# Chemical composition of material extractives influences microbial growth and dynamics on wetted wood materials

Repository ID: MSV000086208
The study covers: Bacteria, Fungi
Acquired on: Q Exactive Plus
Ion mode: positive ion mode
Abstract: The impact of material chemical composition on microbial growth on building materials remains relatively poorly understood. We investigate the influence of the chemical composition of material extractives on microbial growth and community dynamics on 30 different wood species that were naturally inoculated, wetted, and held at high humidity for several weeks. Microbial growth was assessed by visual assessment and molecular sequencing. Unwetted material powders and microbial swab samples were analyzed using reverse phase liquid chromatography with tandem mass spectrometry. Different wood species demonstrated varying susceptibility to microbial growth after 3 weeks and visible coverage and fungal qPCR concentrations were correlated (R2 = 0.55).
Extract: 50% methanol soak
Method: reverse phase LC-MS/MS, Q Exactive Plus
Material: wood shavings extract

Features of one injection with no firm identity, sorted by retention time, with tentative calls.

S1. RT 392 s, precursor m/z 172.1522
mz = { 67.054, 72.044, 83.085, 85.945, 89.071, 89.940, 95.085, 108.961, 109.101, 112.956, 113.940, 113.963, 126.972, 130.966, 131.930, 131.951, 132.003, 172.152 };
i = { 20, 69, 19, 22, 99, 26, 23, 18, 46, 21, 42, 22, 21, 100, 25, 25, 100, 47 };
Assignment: Ion formula probably C9H19N2O+. The selected precursor is its M+1 isotope peak.

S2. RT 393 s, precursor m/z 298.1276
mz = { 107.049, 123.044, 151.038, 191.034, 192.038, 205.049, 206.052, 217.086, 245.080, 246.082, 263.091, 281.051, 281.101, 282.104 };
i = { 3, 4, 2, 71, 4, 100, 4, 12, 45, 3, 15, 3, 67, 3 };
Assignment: Ion formula probably C14H20NO6+.
Assigned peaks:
  281.101 = C14H17O6+ (loss of NH3)
  263.091 = C14H15O5+ (loss of H2O + NH3)
  245.080 = C14H13O4+ (loss of 2 H2O + NH3)
  217.086 = C13H13O3+ (loss of CH7NO3)
  205.049 = C11H9O4+ (loss of C3H11NO2)
  123.044 = C7H7O2+

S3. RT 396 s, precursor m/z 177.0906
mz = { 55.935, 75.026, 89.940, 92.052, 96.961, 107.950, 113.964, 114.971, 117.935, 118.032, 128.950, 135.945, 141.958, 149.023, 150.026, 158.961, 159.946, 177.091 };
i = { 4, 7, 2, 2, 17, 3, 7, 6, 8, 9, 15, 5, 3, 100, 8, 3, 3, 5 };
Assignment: Ion formula probably C11H13O2+. Another ion of the same compound would help confirm this. Much of the strong signal is not assigned to this ion.

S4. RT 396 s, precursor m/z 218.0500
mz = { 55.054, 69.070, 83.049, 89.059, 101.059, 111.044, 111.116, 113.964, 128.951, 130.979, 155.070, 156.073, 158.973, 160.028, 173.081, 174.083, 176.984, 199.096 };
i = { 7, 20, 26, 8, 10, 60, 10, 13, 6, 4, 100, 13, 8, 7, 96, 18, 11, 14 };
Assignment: Small ions: 69.070 C5H9+, 55.054 C4H7+. No confident formula. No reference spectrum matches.

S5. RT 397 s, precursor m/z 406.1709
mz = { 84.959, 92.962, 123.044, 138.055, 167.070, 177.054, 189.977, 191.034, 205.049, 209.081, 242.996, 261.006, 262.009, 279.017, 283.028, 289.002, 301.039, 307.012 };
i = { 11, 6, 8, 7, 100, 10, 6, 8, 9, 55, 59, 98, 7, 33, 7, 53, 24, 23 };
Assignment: Ion formula probably C17H28NO10+. This scan alone may not settle the call. Much of the strong signal is not assigned to this ion.

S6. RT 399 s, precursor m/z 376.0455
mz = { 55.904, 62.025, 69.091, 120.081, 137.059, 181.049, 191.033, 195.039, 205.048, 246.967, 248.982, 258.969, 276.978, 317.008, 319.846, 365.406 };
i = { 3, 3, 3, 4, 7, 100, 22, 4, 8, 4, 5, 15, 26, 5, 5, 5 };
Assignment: Candidate ion formulas, none certain: C15H15NNaO7S+, score 0.15; C12H14N3O9S+, score 0.13. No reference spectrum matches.

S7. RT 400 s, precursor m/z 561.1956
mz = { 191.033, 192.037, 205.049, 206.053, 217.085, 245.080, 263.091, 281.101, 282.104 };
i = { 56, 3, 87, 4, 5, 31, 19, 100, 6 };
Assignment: Ion C28H33O12+, likely [2M+H]+ of C14H16O6; structure open. Another ion of the same compound would help confirm this.
Assigned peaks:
  281.101 = C14H17O6+
  263.091 = C14H15O5+
  245.080 = C14H13O4+
  217.085 = C13H13O3+
  205.049 = C11H9O4+
  191.033 = C10H7O4+

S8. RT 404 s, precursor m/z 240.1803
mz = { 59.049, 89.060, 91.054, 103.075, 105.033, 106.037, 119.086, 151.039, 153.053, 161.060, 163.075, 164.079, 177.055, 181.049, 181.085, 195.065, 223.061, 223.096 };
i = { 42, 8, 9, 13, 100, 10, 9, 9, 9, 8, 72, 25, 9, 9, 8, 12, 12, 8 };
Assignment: The ion is C10H26NO5+.
